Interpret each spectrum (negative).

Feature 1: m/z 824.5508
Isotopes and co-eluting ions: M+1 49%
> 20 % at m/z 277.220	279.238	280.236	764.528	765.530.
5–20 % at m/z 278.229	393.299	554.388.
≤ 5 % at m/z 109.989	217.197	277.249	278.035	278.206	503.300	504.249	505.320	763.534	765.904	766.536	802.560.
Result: Ion formula C45H79NO10P-; adduct and structure open. Eluted at 232 s. Collision energy 20.

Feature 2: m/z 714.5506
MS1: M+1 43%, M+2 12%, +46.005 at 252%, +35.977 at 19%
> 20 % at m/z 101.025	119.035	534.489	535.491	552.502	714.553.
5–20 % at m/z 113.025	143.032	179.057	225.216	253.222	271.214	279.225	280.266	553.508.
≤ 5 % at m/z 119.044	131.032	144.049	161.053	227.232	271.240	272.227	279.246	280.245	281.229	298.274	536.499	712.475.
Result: C40H76NO9-; most likely C40H77NO9 as [M-H]-. No structure assigned. (p = 0.93). Eluted at 235 s. Collision energy 20.
Peak assignments: 101.025 C4H5O3-; 113.025 C5H5O3-; 119.035 C4H7O4-; 179.057 C6H11O6-; 280.266 C18H34NO-; 281.229 C21H29-; 298.274 C18H36NO2-; 534.489 C34H64NO3-; 552.502 C34H66NO4-; 714.553 C40H76NO9- (precursor)

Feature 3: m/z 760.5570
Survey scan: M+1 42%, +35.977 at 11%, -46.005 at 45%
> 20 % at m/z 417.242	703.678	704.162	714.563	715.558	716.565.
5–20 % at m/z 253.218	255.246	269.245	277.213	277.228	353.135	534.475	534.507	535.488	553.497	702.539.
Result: Ion formula C41H78NO11-; adduct and structure open. Class: Sphingolipids. This scan alone may not settle the call. (p = 0.98). Eluted at 236 s. Collision energy 20.
Peak assignments: 253.218 C16H29O2-; 417.242 C28H33O3-; 534.475 C30H64NO6-; 534.507 C38H64N-; 535.488 C38H63O-; 553.497 C38H65O2-; 716.565 C40H78NO9-

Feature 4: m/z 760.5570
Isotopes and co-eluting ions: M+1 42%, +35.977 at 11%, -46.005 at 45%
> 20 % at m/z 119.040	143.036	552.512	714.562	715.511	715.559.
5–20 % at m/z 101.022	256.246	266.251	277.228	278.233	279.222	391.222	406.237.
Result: Ion formula C41H78NO11-; adduct and structure open. This scan alone may not settle the call. Eluted at 236 s. Collision energy 20.

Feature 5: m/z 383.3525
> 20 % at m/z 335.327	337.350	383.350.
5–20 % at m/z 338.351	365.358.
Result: A weak lead: FA 24:0;O, C24H48O3, [M-H]-. This scan alone may not settle the call. (p = 0.58). Eluted at 240 s. Collision energy 20.
Peak assignments: 337.350 C23H45O-; 383.350 C24H47O3- (precursor)

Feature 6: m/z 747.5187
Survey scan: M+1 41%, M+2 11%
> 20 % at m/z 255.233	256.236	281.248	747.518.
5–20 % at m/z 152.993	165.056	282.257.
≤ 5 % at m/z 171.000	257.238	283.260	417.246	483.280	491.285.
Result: Ion formula probably C40H76O10P-. Eluted at 243 s. Collision energy 20.
Peak assignments: 165.056 C9H9O3-; 255.233 C16H31O2-; 281.248 C18H33O2-; 747.518 C40H76O10P- (precursor)

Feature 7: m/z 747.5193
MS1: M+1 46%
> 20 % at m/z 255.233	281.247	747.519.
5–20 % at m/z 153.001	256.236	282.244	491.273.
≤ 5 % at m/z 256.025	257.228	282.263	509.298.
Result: C40H76O10P-; most likely C40H77O10P as [M-H]-. No structure assigned. Class: Glycerophospholipids. This scan alone may not settle the call. (p = 0.88). Eluted at 244 s. Collision energy 20.
Peak assignments: 255.233 C16H31O2-; 281.247 C18H33O2-; 747.519 C40H76O10P- (precursor)

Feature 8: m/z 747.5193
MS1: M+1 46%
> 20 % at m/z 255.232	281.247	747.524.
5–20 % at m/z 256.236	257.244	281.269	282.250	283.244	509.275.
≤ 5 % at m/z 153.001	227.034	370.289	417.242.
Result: C40H76O10P-; most likely C40H77O10P as [M-H]-. No structure assigned. Class: Glycerophospholipids. (p = 0.91). Eluted at 244 s. Collision energy 20.
Peak assignments: 255.232 C16H31O2-; 281.247 C18H33O2-; 283.244 C21H31-; 417.242 C21H38O6P-; 747.524 C40H76O10P- (precursor)

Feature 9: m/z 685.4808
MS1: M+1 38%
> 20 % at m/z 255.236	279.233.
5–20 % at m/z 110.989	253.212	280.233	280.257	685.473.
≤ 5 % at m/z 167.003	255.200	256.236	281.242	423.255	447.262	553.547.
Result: C38H70O8P-; most likely C38H71O8P as [M-H]-. No structure assigned. Class: Glycerophospholipids. This scan alone may not settle the call. (p = 0.92). Eluted at 246 s. Collision energy 20.
Peak assignments: 279.233 C18H31O2-; 685.473 C38H70O8P- (precursor)

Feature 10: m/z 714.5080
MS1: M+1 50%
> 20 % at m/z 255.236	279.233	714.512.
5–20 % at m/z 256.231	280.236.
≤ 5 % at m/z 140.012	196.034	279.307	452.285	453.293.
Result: C39H73NO8P-; most likely C39H74NO8P as [M-H]-. No structure assigned. Class: Glycerophospholipids. This scan alone may not settle the call. (p = 0.93). Eluted at 250 s. Collision energy 20.
Peak assignments: 279.233 C18H31O2-; 714.512 C39H73NO8P- (precursor)

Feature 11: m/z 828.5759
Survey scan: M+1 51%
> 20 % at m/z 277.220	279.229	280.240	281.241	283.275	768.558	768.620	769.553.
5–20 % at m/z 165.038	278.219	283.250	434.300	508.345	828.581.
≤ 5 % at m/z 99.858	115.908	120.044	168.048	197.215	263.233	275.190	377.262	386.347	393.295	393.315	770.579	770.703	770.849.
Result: Ion formula C45H83NO10P-; adduct and structure open. Eluted at 262 s. Collision energy 20.

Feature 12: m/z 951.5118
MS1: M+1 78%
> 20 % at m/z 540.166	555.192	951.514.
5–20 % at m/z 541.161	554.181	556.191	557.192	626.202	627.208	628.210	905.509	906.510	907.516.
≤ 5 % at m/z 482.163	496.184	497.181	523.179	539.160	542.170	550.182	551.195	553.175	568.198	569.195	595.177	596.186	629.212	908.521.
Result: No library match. No confident formula. Neutral losses: CO2 to 907.516, CH2O2 to 905.509. Eluted at 265 s. Collision energy 20.

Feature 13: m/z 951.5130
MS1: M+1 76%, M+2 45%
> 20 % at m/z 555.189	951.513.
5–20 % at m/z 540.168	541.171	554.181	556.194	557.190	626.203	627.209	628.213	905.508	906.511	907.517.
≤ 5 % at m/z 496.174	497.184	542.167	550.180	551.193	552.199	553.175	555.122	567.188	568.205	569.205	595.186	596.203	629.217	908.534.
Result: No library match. No confident formula. Neutral losses: CO2 to 907.517, CH2O2 to 905.508. Eluted at 266 s. Collision energy 20.

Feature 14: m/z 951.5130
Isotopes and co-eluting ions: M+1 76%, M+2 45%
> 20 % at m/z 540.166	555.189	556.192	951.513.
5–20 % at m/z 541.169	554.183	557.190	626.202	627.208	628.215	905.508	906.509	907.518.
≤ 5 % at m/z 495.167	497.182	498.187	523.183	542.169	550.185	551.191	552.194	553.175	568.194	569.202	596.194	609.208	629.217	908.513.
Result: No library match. No confident formula. Neutral losses: CO2 to 907.518, CH2O2 to 905.508. Eluted at 266 s. Collision energy 20.

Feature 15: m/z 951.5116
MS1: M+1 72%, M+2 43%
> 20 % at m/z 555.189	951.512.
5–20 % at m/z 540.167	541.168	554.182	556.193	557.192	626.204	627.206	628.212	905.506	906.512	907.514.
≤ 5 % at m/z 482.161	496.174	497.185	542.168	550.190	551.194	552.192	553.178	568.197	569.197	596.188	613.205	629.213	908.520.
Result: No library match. No confident formula. Neutral losses: CO2 to 907.514, CH2O2 to 905.506. Eluted at 269 s. Collision energy 20.

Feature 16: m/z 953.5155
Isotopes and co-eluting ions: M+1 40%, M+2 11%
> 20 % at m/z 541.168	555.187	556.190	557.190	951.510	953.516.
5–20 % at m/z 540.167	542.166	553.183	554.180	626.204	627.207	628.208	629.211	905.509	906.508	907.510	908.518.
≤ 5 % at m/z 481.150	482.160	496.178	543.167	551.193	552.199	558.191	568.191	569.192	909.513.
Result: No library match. No confident formula. Neutral losses: CH2O2 to 907.510, CH4S to 905.509. Eluted at 270 s. Collision energy 20.

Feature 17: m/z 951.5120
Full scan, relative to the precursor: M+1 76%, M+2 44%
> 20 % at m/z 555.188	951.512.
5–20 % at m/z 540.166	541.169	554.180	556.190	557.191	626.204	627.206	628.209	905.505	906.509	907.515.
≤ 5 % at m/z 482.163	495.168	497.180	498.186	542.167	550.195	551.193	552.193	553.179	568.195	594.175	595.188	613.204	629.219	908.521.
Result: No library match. No confident formula. Neutral losses: CO2 to 907.515, CH2O2 to 905.505. Eluted at 271 s. Collision energy 20.

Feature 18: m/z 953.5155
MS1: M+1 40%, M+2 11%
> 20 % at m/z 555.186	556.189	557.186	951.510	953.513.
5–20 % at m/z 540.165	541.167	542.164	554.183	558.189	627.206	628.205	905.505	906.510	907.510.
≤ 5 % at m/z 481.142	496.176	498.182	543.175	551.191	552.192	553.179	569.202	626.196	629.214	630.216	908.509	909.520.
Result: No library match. No confident formula. Neutral losses: CH2O2 to 907.510, CH4S to 905.505. Eluted at 271 s. Collision energy 20.

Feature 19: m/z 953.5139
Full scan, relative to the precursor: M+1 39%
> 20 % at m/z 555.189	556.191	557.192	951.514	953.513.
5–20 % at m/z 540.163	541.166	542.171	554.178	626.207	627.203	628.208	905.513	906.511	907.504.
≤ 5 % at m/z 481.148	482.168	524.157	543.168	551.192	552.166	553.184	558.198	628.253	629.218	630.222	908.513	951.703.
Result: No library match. No confident formula. Neutral losses: CH2O2 to 907.504, CH4S to 905.513. Eluted at 272 s. Collision energy 20.

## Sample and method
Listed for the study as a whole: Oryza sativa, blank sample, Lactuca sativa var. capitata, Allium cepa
Mass spectrometer: Waters Xevo G2 Q-Tof
Run details: growth med: soil (promix and vermiculite); organism: Lactuca sativa var. crispa; tissue: leaf, stem
Dataset: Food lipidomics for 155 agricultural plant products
